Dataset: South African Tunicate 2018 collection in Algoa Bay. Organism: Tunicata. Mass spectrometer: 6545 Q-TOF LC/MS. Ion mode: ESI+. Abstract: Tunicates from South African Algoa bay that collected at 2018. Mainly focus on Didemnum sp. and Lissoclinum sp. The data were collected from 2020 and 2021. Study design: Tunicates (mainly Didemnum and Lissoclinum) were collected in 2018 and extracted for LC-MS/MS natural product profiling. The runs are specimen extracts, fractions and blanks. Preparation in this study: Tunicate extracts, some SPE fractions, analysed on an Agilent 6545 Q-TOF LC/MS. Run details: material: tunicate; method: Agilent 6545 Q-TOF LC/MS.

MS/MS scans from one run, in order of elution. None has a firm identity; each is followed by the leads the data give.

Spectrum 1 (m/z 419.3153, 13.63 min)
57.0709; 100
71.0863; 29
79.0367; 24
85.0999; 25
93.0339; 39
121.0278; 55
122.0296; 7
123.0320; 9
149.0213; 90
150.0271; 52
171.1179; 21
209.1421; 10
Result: The ion is C26H43O4+. A better scan would help confirm this.

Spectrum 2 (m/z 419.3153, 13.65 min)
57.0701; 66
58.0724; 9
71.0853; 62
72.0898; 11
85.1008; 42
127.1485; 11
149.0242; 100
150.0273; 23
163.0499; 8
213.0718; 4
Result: Ion C26H43O4+, likely [M+H]+ of C26H42O4; structure open. Class: Benzene and substituted derivatives. A better scan would help confirm this. Confidence 0.93.

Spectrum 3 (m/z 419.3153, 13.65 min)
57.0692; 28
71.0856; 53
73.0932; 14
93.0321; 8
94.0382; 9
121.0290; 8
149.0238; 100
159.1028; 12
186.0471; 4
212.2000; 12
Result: Tentatively Diisononyl phthalate, CC(C)CCCCCCOC(=O)c1ccccc1C(=O)OCCCCCCC(C)C or a related isomer (C26H42O4, [M+H]+). Class: Benzene and substituted derivatives. Confidence 0.57.
Candidates for C26H42O4 [M+H]+, with the chance of each: 57% Diisononyl phthalate, CC(C)CCCCCCOC(=O)c1ccccc1C(=O)OCCCCCCC(C)C | 6% CC(C)CCCCCCCOC(=O)c1ccccc1C(=O)OCCCCCC(C)C | 5% Dinonyl phthalate, CCCCCCCCCOC(=O)c1ccccc1C(=O)OCCCCCCCCC | 5% Bis(3,5,5-trimethylhexyl) phthalate, CC(CCOC(=O)c1ccccc1C(=O)OCCC(C)CC(C)(C)C)CC(C)(C)C | 4% CC(C)CCCCCCCCOC(=O)c1ccccc1C(=O)OCCCCC(C)C | 23% something else

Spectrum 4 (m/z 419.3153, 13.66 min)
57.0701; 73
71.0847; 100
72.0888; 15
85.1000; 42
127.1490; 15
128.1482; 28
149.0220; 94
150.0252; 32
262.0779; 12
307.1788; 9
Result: The ion is C26H43O4+. A better scan would help confirm this.

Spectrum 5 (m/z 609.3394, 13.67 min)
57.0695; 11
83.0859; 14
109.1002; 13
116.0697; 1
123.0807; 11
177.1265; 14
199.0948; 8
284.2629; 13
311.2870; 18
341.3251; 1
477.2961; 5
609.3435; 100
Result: Precursor loses C5H8O4 to 477.2961. Best ion formula, uncertain: C34H50NaO8+. Confidence 0.59.
Candidates for C34H50O8 [M+Na]+, with the chance of each: 10% Cc1cc(CC(CC(O)CCC(O)CC(Cc2cc(C)c(O)c(C(C)(C)C)c2)C(=O)O)C(=O)O)cc(C(C)(C)C)c1O | 90% something else

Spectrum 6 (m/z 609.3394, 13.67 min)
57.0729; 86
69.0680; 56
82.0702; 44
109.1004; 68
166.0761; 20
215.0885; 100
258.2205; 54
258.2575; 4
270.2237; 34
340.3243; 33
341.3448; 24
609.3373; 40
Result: Best ion formula, uncertain: C34H50NaO8+. A better scan would help confirm this.

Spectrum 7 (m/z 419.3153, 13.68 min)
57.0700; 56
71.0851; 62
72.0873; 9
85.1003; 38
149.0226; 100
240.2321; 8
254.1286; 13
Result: Small ions: 85.1003 C6H13+, 71.0851 C5H11+, 57.0700 C4H9+. Ranked ion formulas (unconfirmed): C26H43O4+, score 0.87. The first would be C26H42O4 as [M+H]+. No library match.

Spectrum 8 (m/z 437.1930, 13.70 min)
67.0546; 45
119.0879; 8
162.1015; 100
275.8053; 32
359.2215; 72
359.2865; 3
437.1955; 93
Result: Best ion formula, uncertain: C24H30NaO6+. A better scan would help confirm this. Confidence 0.88.
Candidates for C24H30O6 [M+Na]+, with the chance of each: 22% Dimethyldibenzylidene sorbitol, Cc1ccc(C2OC3COC(c4ccc(C)c(C)c4)OC3C(C(O)CO)O2)cc1C | 15% CCc1ccc(C2OC3COC(c4ccc(CC)cc4)OC3C(C(O)CO)O2)cc1 | 63% something else

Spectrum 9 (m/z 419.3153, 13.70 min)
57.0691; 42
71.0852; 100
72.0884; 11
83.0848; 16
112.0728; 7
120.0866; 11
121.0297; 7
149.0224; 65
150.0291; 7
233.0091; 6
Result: Small ions: 83.0848 C6H11+, 71.0852 C5H11+, 57.0691 C4H9+. Ranked ion formulas (unconfirmed): C26H43O4+, score 0.79. The first would be C26H42O4 as [M+H]+. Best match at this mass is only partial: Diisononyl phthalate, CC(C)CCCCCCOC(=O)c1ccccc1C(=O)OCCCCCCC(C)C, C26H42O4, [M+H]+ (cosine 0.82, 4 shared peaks).

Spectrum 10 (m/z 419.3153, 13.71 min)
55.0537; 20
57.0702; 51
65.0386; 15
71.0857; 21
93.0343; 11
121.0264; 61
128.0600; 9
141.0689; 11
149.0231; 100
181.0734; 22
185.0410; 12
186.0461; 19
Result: Tentatively Diisononyl phthalate, CC(C)CCCCCCOC(=O)c1ccccc1C(=O)OCCCCCCC(C)C or a related isomer (C26H42O4, [M+H]+). Class: Benzene and substituted derivatives. Confidence 0.58.
Candidates for C26H42O4 [M+H]+, with the chance of each: 58% Diisononyl phthalate, CC(C)CCCCCCOC(=O)c1ccccc1C(=O)OCCCCCCC(C)C | 6% CC(C)CCCCCCCOC(=O)c1ccccc1C(=O)OCCCCCC(C)C | 5% Dinonyl phthalate, CCCCCCCCCOC(=O)c1ccccc1C(=O)OCCCCCCCCC | 5% Bis(3,5,5-trimethylhexyl) phthalate, CC(CCOC(=O)c1ccccc1C(=O)OCCC(C)CC(C)(C)C)CC(C)(C)C | 4% CC(C)CCCCCCCCOC(=O)c1ccccc1C(=O)OCCCCC(C)C | 22% something else

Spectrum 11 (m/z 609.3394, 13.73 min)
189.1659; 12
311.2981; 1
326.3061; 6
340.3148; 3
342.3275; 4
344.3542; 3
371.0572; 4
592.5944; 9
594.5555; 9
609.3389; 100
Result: Best ion formula, uncertain: C34H50NaO8+. A better scan would help confirm this.

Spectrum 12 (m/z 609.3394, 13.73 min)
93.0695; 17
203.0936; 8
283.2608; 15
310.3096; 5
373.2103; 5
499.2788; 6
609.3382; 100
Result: Best ion formula, uncertain: C34H50NaO8+. A better scan would help confirm this.

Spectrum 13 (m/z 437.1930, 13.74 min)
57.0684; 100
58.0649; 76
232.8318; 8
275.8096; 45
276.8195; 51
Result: Best ion formula, uncertain: C24H30NaO6+. A better scan would help confirm this. Some main peaks are unassigned, so the spectrum may be mixed.

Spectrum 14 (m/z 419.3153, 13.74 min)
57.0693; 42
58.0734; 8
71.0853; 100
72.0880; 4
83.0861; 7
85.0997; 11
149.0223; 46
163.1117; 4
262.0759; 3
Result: Small ions: 83.0861 C6H11+, 71.0853 C5H11+, 57.0693 C4H9+. No confident formula. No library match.

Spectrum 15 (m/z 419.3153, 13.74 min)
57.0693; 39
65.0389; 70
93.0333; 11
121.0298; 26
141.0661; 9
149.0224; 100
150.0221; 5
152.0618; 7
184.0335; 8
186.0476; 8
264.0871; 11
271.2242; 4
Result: Ion C26H43O4+, likely [M+H]+ of C26H42O4; structure open. Class: Benzene and substituted derivatives. Confidence 0.96.
Candidates for C26H42O4 [M+H]+, with the chance of each: 14% Diisononyl phthalate, CC(C)CCCCCCOC(=O)c1ccccc1C(=O)OCCCCCCC(C)C | 10% Octyl decyl phthalate, CCCCCCCCCCOC(=O)c1ccccc1C(=O)OCCCCCCCC | 4% Dinonyl phthalate, CCCCCCCCCOC(=O)c1ccccc1C(=O)OCCCCCCCCC | 4% 1-O-heptyl 2-O-undecyl benzene-1,2-dicarboxylate, CCCCCCCCCCCOC(=O)c1ccccc1C(=O)OCCCCCCC | 68% something else

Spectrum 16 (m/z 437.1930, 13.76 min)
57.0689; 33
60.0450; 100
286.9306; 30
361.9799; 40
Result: Best ion formula, uncertain: C24H30NaO6+. A better scan would help confirm this. Some main peaks are unassigned, so the spectrum may be mixed.

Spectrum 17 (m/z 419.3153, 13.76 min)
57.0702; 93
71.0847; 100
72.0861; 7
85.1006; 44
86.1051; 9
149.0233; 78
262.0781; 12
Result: Small ions: 85.1006 C6H13+, 71.0847 C5H11+, 57.0702 C4H9+. Ranked ion formulas (unconfirmed): C26H43O4+, score 0.87. The first would be C26H42O4 as [M+H]+. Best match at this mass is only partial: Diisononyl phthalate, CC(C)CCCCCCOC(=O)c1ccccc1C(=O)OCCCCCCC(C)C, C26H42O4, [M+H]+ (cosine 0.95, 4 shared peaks).

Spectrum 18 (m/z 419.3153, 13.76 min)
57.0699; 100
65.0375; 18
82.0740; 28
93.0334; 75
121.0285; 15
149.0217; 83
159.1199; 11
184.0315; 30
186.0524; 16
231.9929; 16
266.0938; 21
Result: The ion is C26H43O4+. A better scan would help confirm this.

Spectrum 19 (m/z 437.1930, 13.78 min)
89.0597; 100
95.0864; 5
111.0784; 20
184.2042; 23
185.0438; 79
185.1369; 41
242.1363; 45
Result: Best ion formula, uncertain: C24H30NaO6+. A better scan would help confirm this. Confidence 0.75.
